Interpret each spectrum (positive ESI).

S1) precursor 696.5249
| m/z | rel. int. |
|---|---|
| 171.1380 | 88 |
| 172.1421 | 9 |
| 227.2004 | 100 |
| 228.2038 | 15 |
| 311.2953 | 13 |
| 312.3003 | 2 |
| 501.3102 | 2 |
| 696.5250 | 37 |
[M+NH4]+ of C36H70O11; a weak lead is CCCCCCCCCCCC(=O)OCCOCCOCCOCCOCCOCCOCCOCCOC(=O)CCCCCCC or something close to it. Likely class: Fatty Acyls. RT = 385 s.
Candidates for C36H70O11 [M+NH4]+, with the chance of each: CCCCCCCCCCCC(=O)OCCOCCOCCOCCOCCOCCOCCOCCOC(=O)CCCCCCC 57%; CCCCCCCCCCCC(=O)OCCOCCOCCOCCOCCOCCOCCOCCOC(=O)C(CC)CCCC 13%; something else 30%
Annotated peaks: 171.1380 C10H19O2+; 227.2004 C14H27O2+; 311.2953 C20H39O2+; 696.5250 C36H74NO11+ precursor

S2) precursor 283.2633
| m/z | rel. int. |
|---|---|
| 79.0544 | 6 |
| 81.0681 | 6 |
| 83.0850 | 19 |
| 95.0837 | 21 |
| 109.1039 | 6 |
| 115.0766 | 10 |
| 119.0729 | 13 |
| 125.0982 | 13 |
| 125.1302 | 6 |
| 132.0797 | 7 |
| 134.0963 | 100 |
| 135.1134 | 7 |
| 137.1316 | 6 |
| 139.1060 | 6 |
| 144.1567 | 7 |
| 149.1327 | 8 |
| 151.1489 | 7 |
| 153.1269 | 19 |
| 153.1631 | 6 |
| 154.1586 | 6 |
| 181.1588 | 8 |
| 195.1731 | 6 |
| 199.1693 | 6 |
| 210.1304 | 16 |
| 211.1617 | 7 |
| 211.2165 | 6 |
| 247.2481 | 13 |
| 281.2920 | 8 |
Best ion formula, uncertain: C18H35O2+. RT = 403 s

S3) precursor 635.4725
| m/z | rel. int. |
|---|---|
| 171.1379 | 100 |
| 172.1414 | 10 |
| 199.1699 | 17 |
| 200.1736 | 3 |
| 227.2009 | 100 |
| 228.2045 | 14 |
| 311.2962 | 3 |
[M+H]+ of C34H66O10; a weak lead is CCCCCCCCCCCC(=O)OCCOCCOCCOCCOCCOCCOCCOC(=O)CCCCCCC or something close to it. RT = 391 s.
Candidates for C34H66O10 [M+H]+, with the chance of each: CCCCCCCCCCCC(=O)OCCOCCOCCOCCOCCOCCOCCOC(=O)CCCCCCC 69%; something else 31%
Annotated peaks: 171.1379 C10H19O2+; 199.1699 C12H23O2+; 227.2009 C14H27O2+

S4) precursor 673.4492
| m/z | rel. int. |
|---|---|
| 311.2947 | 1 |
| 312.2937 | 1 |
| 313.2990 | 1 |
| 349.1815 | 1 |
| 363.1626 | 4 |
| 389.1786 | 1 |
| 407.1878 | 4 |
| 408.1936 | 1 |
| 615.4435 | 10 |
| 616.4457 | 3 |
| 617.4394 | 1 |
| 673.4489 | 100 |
[M+Na]+ of C34H66O11; a weak lead is CCCCCCCCCCCCCCCCCC(=O)OCCOCCOCCOCCOCCOCCOCCOCC(=O)O or something close to it. This scan alone may not settle the call. RT = 381 s.
Candidates for C34H66O11 [M+Na]+, with the chance of each: CCCCCCCCCCCCCCCCCC(=O)OCCOCCOCCOCCOCCOCCOCCOCC(=O)O 70%; something else 30%
Annotated peaks: 311.2947 C20H39O2+; 349.1815 C14H30NaO8+; 389.1786 C16H30NaO9+; 673.4489 C34H66NaO11+ precursor

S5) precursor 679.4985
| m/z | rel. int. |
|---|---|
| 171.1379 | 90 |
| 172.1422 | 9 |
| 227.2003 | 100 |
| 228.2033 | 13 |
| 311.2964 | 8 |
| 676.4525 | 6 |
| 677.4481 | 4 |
[M+H]+ of C36H70O11; probably CCCCCCCCCCCC(=O)OCCOCCOCCOCCOCCOCCOCCOCCOC(=O)CCCCCCC or a near isomer. RT = 386 s.
Candidates for C36H70O11 [M+H]+, with the chance of each: CCCCCCCCCCCC(=O)OCCOCCOCCOCCOCCOCCOCCOCCOC(=O)CCCCCCC 74%; something else 26%
Annotated peaks: 171.1379 C10H19O2+; 227.2003 C14H27O2+

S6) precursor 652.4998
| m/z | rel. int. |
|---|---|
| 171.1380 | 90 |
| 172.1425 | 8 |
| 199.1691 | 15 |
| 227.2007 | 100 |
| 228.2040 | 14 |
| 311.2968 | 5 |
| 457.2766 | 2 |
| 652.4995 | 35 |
[M+NH4]+ of C34H66O10; a weak lead is CCCCCCCCCCCC(=O)OCCOCCOCCOCCOCCOCCOCCOC(=O)CCCCCCC or something close to it. Likely class: Fatty Acyls. RT = 391 s.
Candidates for C34H66O10 [M+NH4]+, with the chance of each: CCCCCCCCCCCC(=O)OCCOCCOCCOCCOCCOCCOCCOC(=O)CCCCCCC 68%; something else 32%
Annotated peaks: 171.1380 C10H19O2+; 199.1691 C12H23O2+; 227.2007 C14H27O2+; 652.4995 C34H70NO10+ precursor

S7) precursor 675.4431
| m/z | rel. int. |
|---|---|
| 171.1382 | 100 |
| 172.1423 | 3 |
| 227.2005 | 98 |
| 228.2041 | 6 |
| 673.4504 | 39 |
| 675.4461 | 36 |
C34H68KO10+; most likely C34H68O10 as [M+K]+. No structure assigned. Another ion of the same compound would help confirm this. RT = 385 s.
Annotated peaks: 171.1382 C10H19O2+; 227.2005 C14H27O2+; 675.4461 C34H68KO10+ precursor

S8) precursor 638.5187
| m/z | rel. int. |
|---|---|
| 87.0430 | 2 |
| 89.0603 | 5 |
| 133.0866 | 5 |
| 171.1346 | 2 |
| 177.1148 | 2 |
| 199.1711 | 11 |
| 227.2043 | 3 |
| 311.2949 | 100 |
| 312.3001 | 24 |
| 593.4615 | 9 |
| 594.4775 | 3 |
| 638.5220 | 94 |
[M+NH4]+ of C34H68O9; probably CCCCCCCCCCCCCCCCCC(=O)OCCOCCOCCOCCOCCOCCOCCOCC or a near isomer. Likely class: Fatty Acyls. RT = 389 s.
Candidates for C34H68O9 [M+NH4]+, with the chance of each: CCCCCCCCCCCCCCCCCC(=O)OCCOCCOCCOCCOCCOCCOCCOCC 73%; something else 27%
Annotated peaks: 311.2949 C20H39O2+; 593.4615 C32H65O9+ (loss of C2H7N); 638.5220 C34H72NO9+ precursor

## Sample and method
Organism or sample type: Homo sapiens
Instrument: maXis
Extract: 90% ethanol
Material: feces (swab extract)
Dataset: AMG 500 09202016
